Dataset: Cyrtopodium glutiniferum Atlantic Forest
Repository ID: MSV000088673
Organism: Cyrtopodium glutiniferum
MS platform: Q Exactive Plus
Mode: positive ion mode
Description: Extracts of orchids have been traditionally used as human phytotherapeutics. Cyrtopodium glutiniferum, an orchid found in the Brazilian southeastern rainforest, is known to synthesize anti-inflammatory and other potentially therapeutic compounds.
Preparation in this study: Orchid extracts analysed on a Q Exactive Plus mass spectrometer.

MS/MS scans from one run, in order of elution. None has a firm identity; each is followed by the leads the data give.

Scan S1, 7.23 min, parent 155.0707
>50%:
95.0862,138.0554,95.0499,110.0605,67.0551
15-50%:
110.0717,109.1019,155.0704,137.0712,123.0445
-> Best ion formula, uncertain: C8H11O3+. Estimated probability 0.77.
Peaks: 67.0551 C5H7+ (C3H4O3 lost) | 95.0499 C6H7O+ (C2H4O2 lost) | 123.0445 C7H7O2+ (CH4O lost) | 155.0704 precursor

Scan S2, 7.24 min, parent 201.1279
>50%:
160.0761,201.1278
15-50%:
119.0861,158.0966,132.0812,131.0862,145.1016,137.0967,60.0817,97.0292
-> By mass alone: 145.1016 C11H13+, 132.0812 C9H10N+, 131.0862 C10H11+, 119.0861 C9H11+.

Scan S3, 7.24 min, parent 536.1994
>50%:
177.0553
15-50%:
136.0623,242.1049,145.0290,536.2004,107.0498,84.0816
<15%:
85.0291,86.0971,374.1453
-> Candidate ion formulas, none certain: C23H30N5O10+, score 0.08. By mass alone: 136.0623 C5H6N5+, 107.0498 C7H7O+, 86.0971 C5H12N+, 85.0291 C4H5O2+, 84.0816 C5H10N+. Commonly read as 136.0623 (protonated adenine), 84.0816 (lysine or pipecolate immonium), though other structures fit.

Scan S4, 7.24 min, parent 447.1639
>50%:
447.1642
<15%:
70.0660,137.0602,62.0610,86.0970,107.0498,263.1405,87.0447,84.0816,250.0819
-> By mass alone: 107.0498 C7H7O+, 87.0447 C4H7O2+, 86.0970 C5H12N+, 84.0816 C5H10N+. Commonly read as 86.0970 (leucine or isoleucine immonium), 84.0816 (lysine or pipecolate immonium), though other structures fit.

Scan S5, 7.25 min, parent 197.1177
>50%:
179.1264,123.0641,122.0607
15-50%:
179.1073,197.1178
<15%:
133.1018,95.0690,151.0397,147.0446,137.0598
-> Best ion formula, uncertain: C11H17O3+. Much of the strong signal is not assigned to this ion.

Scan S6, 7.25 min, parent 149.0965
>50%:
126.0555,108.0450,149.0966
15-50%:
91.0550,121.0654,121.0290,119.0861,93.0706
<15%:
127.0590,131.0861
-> Ion formula C10H13O+; adduct and structure open.

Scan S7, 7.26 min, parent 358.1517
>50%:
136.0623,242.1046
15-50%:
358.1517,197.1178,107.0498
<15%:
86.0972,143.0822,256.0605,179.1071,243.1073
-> [M+H]+ of C17H19N5O4; a weak lead is OCC1OC(n2cnc3c(NCc4ccc(O)cc4)ncnc32)CC1O or something close to it. Estimated probability 0.51.
Peaks: 86.0972 C5H12N+ | 107.0498 C7H7O+ | 136.0623 C5H6N5+ | 143.0822 C6H11N2O2+ | 179.1071 C11H15O2+ | 197.1178 C11H17O3+ | 242.1046 C12H12N5O+ | 256.0605 C12H8N4O3+• | 358.1517 precursor
Possible structures for C17H19N5O4 [M+H]+ (probability): 0.12 OCC1OC(n2cnc3c(NCc4ccc(O)cc4)ncnc32)CC1O | 0.88 none of these

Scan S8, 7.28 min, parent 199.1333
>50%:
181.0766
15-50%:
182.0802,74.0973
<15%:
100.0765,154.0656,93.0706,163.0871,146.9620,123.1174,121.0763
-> Best ion formula, uncertain: C11H19O3+. A better scan would help confirm this. Much of the strong signal is not assigned to this ion.

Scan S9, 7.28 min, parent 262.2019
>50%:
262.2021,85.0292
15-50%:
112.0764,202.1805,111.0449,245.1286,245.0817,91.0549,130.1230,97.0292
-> Losses from the precursor: C2H4O2 to 202.1805. By mass alone: 130.1230 C7H16NO+.

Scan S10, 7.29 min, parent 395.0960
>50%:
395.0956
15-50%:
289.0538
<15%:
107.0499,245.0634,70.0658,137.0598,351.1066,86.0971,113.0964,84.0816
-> Losses from the precursor: CO2 to 351.1066. By mass alone: 113.0964 C7H13O+, 107.0499 C7H7O+, 86.0971 C5H12N+, 84.0816 C5H10N+, 70.0658 C4H8N+. Commonly read as 70.0658 (proline immonium), though other structures fit.

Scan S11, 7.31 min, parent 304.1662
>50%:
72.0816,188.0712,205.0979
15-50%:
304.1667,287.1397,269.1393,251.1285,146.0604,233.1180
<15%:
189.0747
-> [M+H]+ of C16H21N3O3; probably Val-trp, CC(C)C(N)C(=O)NC(Cc1c[nH]c2ccccc12)C(=O)O or a near isomer. Estimated probability 0.79.
Peaks: 72.0816 C4H10N+ | 146.0604 C9H8NO+ | 188.0712 C11H10NO2+ | 205.0979 C11H13N2O2+ (C5H9NO lost) | 233.1180 C14H17O3+ (C2H5N3 lost) | 251.1285 C12H17N3O3+• | 287.1397 C16H19N2O3+ (NH3 lost) | 304.1667 precursor
Possible structures for C16H21N3O3 [M+H]+ (probability): 0.79 Val-trp, CC(C)C(N)C(=O)NC(Cc1c[nH]c2ccccc12)C(=O)O | 0.07 2-(2-aminopentanoylamino)-3-(1H-indol-3-yl)propanoic acid, CCCC(N)C(=O)NC(Cc1c[nH]c2ccccc12)C(=O)O | 0.14 none of these

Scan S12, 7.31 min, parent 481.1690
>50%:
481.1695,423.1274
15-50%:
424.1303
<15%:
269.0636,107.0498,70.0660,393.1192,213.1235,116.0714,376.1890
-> Best ion formula, uncertain: C21H30NaO11+. Estimated probability 0.82.
Peaks: 107.0498 C7H7O+ | 269.0636 C10H14NaO7+ | 423.1274 C18H24NaO10+ (C3H6O lost) | 481.1695 precursor

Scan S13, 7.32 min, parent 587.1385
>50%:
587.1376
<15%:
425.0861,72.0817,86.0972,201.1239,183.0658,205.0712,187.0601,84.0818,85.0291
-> Losses from the precursor: C6H10O5 to 425.0861. By mass alone: 86.0972 C5H12N+, 85.0291 C4H5O2+. Commonly read as 86.0972 (leucine or isoleucine immonium), though other structures fit.

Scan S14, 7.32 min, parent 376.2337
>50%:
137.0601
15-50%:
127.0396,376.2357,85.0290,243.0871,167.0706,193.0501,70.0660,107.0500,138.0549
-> Best ion formula, uncertain: C18H34NO7+. Estimated probability 0.75.
Peaks: 70.0660 C4H8N+ | 85.0290 C4H5O2+ | 107.0500 C7H7O+ | 127.0396 C6H7O3+ | 137.0601 C8H9O2+ | 138.0549 C7H8NO2+ | 167.0706 C9H11O3+ | 193.0501 C10H9O4+ | 376.2357 precursor

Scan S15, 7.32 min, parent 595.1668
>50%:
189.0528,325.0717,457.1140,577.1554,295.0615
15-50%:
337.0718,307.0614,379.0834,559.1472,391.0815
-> Losses from the precursor: 2 H2O to 559.1472.

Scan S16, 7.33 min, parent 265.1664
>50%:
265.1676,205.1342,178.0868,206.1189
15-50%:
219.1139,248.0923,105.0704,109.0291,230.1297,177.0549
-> Candidate ion formulas, none certain: C13H21N4O2+, score 0.89. Top candidate: [M+H]+ of C13H20N4O2. Assuming C13H21N4O2+: fragment formulas: 230.1297 C13H16N3O+, 219.1139 C12H15N2O2+, 206.1189 C12H16NO2+, 205.1342 C12H17N2O+, 178.0868 C10H12NO2+, 109.0291 C6H5O2+, 105.0704 C8H9+. Losses from the precursor: H2O + NH3 to 230.1297.

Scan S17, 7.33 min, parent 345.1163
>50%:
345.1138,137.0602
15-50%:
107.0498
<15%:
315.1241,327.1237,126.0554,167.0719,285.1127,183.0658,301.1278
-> Candidate ion formulas, none certain: C19H21O4S+, score 0.33. By mass alone: 126.0554 C6H8NO2+, 107.0498 C7H7O+.

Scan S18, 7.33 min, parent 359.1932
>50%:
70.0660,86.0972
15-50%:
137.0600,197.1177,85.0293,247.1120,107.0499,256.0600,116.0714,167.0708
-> By mass alone: 116.0714 C5H10NO2+, 107.0499 C7H7O+, 86.0972 C5H12N+, 85.0293 C4H5O2+. Commonly read as 86.0972 (leucine or isoleucine immonium), though other structures fit.

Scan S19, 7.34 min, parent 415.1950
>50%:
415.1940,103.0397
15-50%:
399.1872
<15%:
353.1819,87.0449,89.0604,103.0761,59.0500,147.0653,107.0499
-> By mass alone: 107.0499 C7H7O+, 103.0761 C5H11O2+, 103.0397 C4H7O3+, 89.0604 C4H9O2+, 87.0449 C4H7O2+.

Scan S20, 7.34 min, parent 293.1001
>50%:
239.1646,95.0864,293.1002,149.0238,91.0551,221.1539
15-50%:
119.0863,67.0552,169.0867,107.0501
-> By mass alone: 119.0863 C9H11+, 107.0501 C7H7O+, 95.0864 C7H11+, 91.0551 C7H7+. Commonly read as 91.0551 (benzyl or tropylium), though other structures fit.

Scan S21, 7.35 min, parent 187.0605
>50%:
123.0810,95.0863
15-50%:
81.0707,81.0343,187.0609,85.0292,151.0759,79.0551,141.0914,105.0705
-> Ion formula C8H11O5+; adduct and structure open.

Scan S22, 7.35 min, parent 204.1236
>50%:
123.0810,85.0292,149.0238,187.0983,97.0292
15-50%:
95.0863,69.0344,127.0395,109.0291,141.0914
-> Best ion formula, uncertain: C9H18NO4+. Estimated probability 0.63.
Peaks: 69.0344 C4H5O+ | 85.0292 C4H5O2+ | 95.0863 C7H11+ | 97.0292 C5H5O2+ | 109.0291 C6H5O2+ (C3H13NO2 lost) | 123.0810 C8H11O+ (CH7NO3 lost) | 127.0395 C6H7O3+ (C3H11NO lost) | 141.0914 C8H13O2+ (CH5NO2 lost) | 187.0983 C9H15O4+ (NH3 lost)

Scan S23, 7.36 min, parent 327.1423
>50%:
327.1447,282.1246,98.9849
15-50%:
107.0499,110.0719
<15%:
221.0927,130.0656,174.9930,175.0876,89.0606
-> Best ion formula, uncertain: C14H24NaO7+. This ion alone may not settle the call.

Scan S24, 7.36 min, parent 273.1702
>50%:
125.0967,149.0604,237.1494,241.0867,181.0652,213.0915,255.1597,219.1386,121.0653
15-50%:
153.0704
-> Best ion formula, uncertain: C14H25O5+. Estimated probability 0.59.
Peaks: 121.0653 C8H9O+ | 125.0967 C8H13O+ | 149.0604 C9H9O2+ | 219.1386 C14H19O2+ (3 H2O lost) | 237.1494 C14H21O3+ (2 H2O lost) | 255.1597 C14H23O4+ (H2O lost)

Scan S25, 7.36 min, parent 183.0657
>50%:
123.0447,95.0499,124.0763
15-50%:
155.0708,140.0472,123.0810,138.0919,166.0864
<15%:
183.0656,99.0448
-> [M+H]+ of C9H10O4; a weak lead is Syringaldehyde, COc1cc(C=O)cc(OC)c1O or something close to it. Estimated probability 0.69.
Peaks: 95.0499 C6H7O+ (C3H4O3 lost) | 99.0448 C5H7O2+ (C4H4O2 lost) | 123.0447 C7H7O2+ (C2H4O2 lost) | 140.0472 C7H8O3+• | 155.0708 C8H11O3+ (CO lost) | 183.0656 precursor
Possible structures for C9H10O4 [M+H]+ (probability): 0.21 Syringaldehyde, COc1cc(C=O)cc(OC)c1O | 0.03 2-hydroxy-3,4-dimethoxybenzaldehyde, COc1ccc(C=O)c(O)c1OC | 0.76 none of these

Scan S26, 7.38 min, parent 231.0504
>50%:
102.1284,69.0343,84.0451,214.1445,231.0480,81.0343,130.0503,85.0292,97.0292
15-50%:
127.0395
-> By mass alone: 127.0395 C6H7O3+, 97.0292 C5H5O2+, 85.0292 C4H5O2+, 84.0451 C4H6NO+, 81.0343 C5H5O+, 69.0343 C4H5O+. Commonly read as 84.0451 (glutamate or glutamine fragment), though other structures fit.

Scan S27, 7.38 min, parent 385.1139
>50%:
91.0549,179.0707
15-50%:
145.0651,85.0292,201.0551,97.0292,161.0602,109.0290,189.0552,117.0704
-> Best ion formula, uncertain: C17H21O10+. Estimated probability 0.82.
Peaks: 85.0292 C4H5O2+ | 91.0549 C7H7+ | 97.0292 C5H5O2+ | 109.0290 C6H5O2+ | 117.0704 C9H9+ | 145.0651 C10H9O+ | 161.0602 C10H9O2+ | 179.0707 C10H11O3+ | 189.0552 C11H9O3+ | 201.0551 C12H9O3+

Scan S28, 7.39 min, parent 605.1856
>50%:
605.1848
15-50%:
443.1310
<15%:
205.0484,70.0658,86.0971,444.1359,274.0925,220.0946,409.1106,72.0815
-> By mass alone: 86.0971 C5H12N+, 72.0815 C4H10N+, 70.0658 C4H8N+. Commonly read as 86.0971 (leucine or isoleucine immonium), 70.0658 (proline immonium), though other structures fit.

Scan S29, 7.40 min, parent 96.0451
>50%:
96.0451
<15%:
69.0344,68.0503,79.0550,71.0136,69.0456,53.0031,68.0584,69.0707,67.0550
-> Losses from the precursor: HCN to 69.0344, CO to 68.0503.

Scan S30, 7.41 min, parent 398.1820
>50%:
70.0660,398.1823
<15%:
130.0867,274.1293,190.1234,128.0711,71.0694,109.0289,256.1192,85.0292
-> By mass alone: 130.0867 C6H12NO2+, 128.0711 C6H10NO2+.
